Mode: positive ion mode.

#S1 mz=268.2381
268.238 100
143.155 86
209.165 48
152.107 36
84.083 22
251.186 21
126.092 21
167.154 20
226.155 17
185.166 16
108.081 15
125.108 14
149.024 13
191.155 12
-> Mass differences fit C3H9N to 209.165. Fragments with one fitting formula: 167.154 C10H19N2+, 143.155 C8H19N2+, 126.092 C7H12NO+, 125.108 C7H13N2+, 108.081 C7H10N+. Candidate ion formulas, none certain: C15H30N3O+ (score 0.39, explains 58%). Retention 13.1 min.

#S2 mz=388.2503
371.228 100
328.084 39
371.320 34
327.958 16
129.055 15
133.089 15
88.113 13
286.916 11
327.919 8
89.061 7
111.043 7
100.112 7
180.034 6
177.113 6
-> Fragments with one fitting formula: 100.112 C6H14N+, 88.113 C5H14N+. Retention 13.4 min.

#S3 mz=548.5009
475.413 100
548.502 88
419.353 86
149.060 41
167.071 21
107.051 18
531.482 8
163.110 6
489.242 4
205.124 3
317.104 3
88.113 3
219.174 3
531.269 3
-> Likely Irganox 1076, CCCCCCCCCCCCCCCCCCOC(=O)CCc1cc(C(C)(C)C)c(O)c(C(C)(C)C)c1 or a close isomer (C35H62O3, [M+NH4]+). Class: Fatty Acyls. Retention 14.8 min.
Peak formulas, by exact mass: 149.060 C9H9O2+; 167.071 C9H11O3+; 419.353 C27H47O3+; 475.413 C31H55O3+ (loss of C4H11N); 531.482 C35H63O3+ (loss of NH3); 548.502 precursor
Chance of each structure for C35H62O3 [M+NH4]+: Irganox 1076, CCCCCCCCCCCCCCCCCCOC(=O)CCc1cc(C(C)(C)C)c(O)c(C(C)(C)C)c1 (0.45); octadecyl 3-(2,3-ditert-butyl-4-hydroxyphenyl)propanoate, CCCCCCCCCCCCCCCCCCOC(=O)CCc1ccc(O)c(C(C)(C)C)c1C(C)(C)C (0.03); something else (0.52)

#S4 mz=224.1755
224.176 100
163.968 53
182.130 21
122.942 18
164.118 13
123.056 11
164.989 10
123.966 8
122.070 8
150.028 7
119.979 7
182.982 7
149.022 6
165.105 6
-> Ion formula probably C12H22N3O+. This ion alone may not settle the call. Retention 12.2 min.

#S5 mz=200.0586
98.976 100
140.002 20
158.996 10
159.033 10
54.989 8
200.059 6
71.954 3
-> Reads as calcium adduct ion (CaC7H14NO3+). Retention 16.2 min.

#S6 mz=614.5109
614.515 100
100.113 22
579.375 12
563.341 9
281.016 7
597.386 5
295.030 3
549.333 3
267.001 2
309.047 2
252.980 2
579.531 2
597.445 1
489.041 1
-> Fragments with one fitting formula: 100.113 C6H14N+. Retention 12.9 min.

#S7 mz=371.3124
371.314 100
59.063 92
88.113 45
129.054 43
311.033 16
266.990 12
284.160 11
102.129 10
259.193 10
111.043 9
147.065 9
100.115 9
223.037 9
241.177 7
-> Ion formula probably C22H43O4+. This scan alone may not settle the call. Retention 14.2 min.

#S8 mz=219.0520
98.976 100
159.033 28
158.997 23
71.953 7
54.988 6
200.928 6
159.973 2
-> Reads as metal adduct ion. Retention 11.5 min.

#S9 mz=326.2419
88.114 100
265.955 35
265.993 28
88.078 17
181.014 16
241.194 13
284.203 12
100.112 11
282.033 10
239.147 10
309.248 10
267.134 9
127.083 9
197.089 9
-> Fragments with one fitting formula: 100.112 C6H14N+. Retention 16.6 min.

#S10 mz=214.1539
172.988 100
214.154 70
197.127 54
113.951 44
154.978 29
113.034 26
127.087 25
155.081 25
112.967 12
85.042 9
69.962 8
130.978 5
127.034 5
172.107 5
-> Ion formula probably C10H20N3O2+. This scan alone may not settle the call. Retention 16.8 min.

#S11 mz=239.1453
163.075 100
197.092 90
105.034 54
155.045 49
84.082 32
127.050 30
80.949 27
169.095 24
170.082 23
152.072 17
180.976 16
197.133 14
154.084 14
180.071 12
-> Unknown. Retention 16.2 min.

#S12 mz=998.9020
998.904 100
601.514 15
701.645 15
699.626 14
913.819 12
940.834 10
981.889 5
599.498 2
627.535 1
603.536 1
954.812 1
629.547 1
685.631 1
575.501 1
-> Ion formula probably C64H118NO6+. What was isolated is the M+2 isotope of that ion. Retention 11.2 min.

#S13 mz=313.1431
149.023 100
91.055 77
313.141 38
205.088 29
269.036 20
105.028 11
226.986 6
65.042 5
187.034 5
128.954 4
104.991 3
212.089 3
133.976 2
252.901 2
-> Likely Benzyl butyl phthalate, CCCCOC(=O)c1ccccc1C(=O)OCc1ccccc1 or a close isomer (C19H20O4, [M+H]+). Class: Benzene and substituted derivatives. This scan alone may not settle the call. Retention 11.3 min.
Peak formulas, by exact mass: 91.055 C7H7+; 149.023 C8H5O3+; 313.141 precursor
Chance of each structure for C19H20O4 [M+H]+: Benzyl butyl phthalate, CCCCOC(=O)c1ccccc1C(=O)OCc1ccccc1 (0.80); something else (0.20)

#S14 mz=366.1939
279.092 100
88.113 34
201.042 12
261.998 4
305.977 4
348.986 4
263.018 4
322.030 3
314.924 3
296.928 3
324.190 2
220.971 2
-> Fragments with one fitting formula: 88.113 C5H14N+. Candidate ion formulas, none certain: C16H32NO6S+ (score 0.13, explains 46%). Retention 11.4 min.

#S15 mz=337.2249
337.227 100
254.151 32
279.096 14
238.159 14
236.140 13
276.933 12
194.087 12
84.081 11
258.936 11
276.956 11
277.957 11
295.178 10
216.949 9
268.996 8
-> Mass differences fit C3H6 to 295.178. Fragments with one fitting formula: 84.081 C5H10N+. Retention 12.7 min.

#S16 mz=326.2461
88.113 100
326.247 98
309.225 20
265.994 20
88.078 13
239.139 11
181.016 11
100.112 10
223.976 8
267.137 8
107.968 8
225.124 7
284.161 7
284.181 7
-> Fragments with one fitting formula: 100.112 C6H14N+, 88.113 C5H14N+. Retention 15.6 min.

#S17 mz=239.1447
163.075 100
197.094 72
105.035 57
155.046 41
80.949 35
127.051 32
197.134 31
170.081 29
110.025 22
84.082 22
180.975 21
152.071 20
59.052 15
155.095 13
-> Mass differences fit C2H2O to 197.134. Retention 16.7 min.

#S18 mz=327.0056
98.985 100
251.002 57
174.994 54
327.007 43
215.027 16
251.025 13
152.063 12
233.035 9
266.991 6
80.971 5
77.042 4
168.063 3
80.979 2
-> Ion formula probably C9H19Cl3O4P+. Retention 11.3 min.

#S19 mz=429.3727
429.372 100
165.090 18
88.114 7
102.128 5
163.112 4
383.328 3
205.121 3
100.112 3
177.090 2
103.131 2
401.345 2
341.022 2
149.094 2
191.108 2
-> Composition C29H49O2+; not identified further. This scan alone may not settle the call. Retention 12.0 min.
Peak formulas, by exact mass: 163.112 C11H15O+; 165.090 C10H13O2+; 191.108 C12H15O2+; 205.121 C13H17O2+; 401.345 C27H45O2+ (loss of C2H4); 429.372 precursor

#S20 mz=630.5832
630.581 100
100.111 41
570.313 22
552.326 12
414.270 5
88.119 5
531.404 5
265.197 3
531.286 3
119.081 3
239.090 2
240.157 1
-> Fragments with one fitting formula: 119.081 C4H11N2O2+, 100.111 C6H14N+. Retention 16.1 min.

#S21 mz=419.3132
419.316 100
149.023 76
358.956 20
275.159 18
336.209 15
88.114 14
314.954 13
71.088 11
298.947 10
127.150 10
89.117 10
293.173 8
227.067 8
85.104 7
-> Ion formula probably C26H43O4+. Retention 15.0 min.

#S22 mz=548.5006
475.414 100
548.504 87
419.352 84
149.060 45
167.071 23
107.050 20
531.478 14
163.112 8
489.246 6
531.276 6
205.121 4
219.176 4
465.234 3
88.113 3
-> Likely Irganox 1076, CCCCCCCCCCCCCCCCCCOC(=O)CCc1cc(C(C)(C)C)c(O)c(C(C)(C)C)c1 or a close isomer (C35H62O3, [M+NH4]+). Class: Fatty Acyls. Retention 14.4 min.
Peak formulas, by exact mass: 107.050 C7H7O+; 149.060 C9H9O2+; 163.112 C11H15O+; 167.071 C9H11O3+; 419.352 C27H47O3+; 475.414 C31H55O3+ (loss of C4H11N); 531.478 C35H63O3+ (loss of NH3); 548.504 precursor
Chance of each structure for C35H62O3 [M+NH4]+: Irganox 1076, CCCCCCCCCCCCCCCCCCOC(=O)CCc1cc(C(C)(C)C)c(O)c(C(C)(C)C)c1 (0.45); octadecyl 3-(2,3-ditert-butyl-4-hydroxyphenyl)propanoate, CCCCCCCCCCCCCCCCCCOC(=O)CCc1ccc(O)c(C(C)(C)C)c1C(C)(C)C (0.03); something else (0.52)

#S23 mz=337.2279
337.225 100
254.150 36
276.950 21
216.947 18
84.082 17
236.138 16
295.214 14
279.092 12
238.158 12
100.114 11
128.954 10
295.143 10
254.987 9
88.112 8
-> Fragments with one fitting formula: 88.112 C5H14N+, 84.082 C5H10N+. Retention 15.0 min.

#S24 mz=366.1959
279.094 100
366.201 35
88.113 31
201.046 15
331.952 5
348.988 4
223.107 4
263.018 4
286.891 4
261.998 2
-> Fragments with one fitting formula: 88.113 C5H14N+. Candidate ion formulas, none certain: C25H24N3+ (score 0.41, explains 50%). Retention 16.4 min.

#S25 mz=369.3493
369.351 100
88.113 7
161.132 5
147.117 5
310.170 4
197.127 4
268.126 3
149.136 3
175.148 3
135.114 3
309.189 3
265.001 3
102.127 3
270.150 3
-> Fragments with one fitting formula: 147.117 C11H15+, 102.127 C6H16N+, 88.113 C5H14N+. Candidate ion formulas, none certain: C22H45N2O2+ (score 0.11, explains 51%). Retention 14.5 min.

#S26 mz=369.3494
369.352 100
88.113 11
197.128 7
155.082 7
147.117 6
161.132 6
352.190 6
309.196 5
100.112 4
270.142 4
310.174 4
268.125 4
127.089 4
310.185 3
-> Fragments with one fitting formula: 147.117 C11H15+, 100.112 C6H14N+, 88.113 C5H14N+. Candidate ion formulas, none certain: C22H45N2O2+ (score 0.11, explains 45%). Retention 16.4 min.

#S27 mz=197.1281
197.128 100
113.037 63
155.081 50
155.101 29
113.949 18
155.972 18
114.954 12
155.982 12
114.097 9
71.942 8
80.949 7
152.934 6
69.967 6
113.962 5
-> Ion formula probably C10H17N2O2+. This scan alone may not settle the call. Retention 16.1 min.

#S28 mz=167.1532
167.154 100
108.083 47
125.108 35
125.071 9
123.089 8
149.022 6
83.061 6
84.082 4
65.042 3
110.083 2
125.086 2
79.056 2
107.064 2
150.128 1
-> Fragments with one fitting formula: 125.108 C7H13N2+. Retention 16.5 min.

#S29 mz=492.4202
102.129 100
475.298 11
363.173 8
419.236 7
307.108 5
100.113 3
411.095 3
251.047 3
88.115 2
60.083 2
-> Fragments with one fitting formula: 102.129 C6H16N+. Candidate ion formulas, none certain: C34H54NO+ (score 0.30, explains 33%). Retention 11.2 min.

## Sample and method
Organism or sample type: Homo sapiens
Method: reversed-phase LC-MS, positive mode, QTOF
Treatment: rest
Clinical group: scleroderma with PAH
Material: plasma
Dataset: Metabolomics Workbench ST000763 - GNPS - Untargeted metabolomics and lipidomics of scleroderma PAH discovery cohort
